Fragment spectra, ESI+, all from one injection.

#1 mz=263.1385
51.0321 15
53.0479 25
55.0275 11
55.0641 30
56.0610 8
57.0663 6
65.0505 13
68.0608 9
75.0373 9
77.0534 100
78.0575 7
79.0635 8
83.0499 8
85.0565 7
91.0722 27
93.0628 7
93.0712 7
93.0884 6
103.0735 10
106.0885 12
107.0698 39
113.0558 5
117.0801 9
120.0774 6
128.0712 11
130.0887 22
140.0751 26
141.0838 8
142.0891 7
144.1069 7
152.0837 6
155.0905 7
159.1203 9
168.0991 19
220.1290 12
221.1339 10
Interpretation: Ion formula C14H19N2O3+; adduct and structure open. A better scan would help confirm this. Some main peaks are unassigned, so the spectrum may be mixed. RT 1.0 min.

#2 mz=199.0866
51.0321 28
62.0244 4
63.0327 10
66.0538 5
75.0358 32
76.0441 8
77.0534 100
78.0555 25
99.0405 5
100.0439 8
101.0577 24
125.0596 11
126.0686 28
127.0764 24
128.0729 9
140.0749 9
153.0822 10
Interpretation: Ion formula C12H11N2O+; adduct and structure open. A better scan would help confirm this. Some main peaks are unassigned, so the spectrum may be mixed. RT 1.0 min.

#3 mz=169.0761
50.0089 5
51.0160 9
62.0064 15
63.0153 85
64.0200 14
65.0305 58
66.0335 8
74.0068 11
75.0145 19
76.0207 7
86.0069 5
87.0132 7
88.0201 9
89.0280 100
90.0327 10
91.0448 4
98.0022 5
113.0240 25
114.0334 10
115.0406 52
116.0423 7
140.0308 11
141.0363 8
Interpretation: Ion formula C11H9N2+; adduct and structure open. A better scan would help confirm this. Some main peaks are unassigned, so the spectrum may be mixed. RT 1.0 min.

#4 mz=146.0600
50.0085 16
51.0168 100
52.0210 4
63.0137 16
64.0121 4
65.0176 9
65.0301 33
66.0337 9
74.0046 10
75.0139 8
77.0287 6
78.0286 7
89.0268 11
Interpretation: Ion formula C9H8NO+; adduct and structure open. Some main peaks are unassigned, so the spectrum may be mixed. RT 1.0 min.

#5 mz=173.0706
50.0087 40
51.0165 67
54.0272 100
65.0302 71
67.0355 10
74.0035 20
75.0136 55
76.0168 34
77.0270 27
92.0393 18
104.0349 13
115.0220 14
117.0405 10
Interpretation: Ion formula C10H9N2O+; adduct and structure open. A better scan would help confirm this. Some main peaks are unassigned, so the spectrum may be mixed. RT 1.0 min.

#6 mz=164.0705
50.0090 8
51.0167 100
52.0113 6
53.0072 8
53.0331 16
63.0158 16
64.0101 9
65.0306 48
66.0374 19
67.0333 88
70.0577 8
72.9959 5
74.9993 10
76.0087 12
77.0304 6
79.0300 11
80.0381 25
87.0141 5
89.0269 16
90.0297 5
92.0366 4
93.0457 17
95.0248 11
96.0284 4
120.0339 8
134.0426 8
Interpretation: Ion formula probably C9H10NO2+. A better scan would help confirm this. Some main peaks are unassigned, so the spectrum may be mixed. RT 1.1 min.

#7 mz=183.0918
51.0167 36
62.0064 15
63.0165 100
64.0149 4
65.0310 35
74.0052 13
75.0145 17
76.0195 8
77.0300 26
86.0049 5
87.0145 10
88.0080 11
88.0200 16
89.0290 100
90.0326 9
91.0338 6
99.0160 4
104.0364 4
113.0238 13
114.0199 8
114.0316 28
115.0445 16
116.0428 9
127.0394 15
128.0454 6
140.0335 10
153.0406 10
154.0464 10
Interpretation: Ion formula probably C12H11N2+. A better scan would help confirm this. Some main peaks are unassigned, so the spectrum may be mixed. RT 1.1 min.

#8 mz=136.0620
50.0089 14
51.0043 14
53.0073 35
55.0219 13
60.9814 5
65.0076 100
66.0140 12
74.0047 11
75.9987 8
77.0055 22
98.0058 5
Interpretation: Ion formula probably C5H6N5+. A better scan would help confirm this. Some main peaks are unassigned, so the spectrum may be mixed. RT 1.1 min.

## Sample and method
Sample origin: Antarctic bacteria
Mass spectrometer: Agilent QTOF
Medium: M2
Project: Genomic and metabolomic analysis of Antarctic bacteria revealed culture and elicitation conditions for the production of antimicrobial compounds
Tags: Metabolome, Antarctic, Bacteria
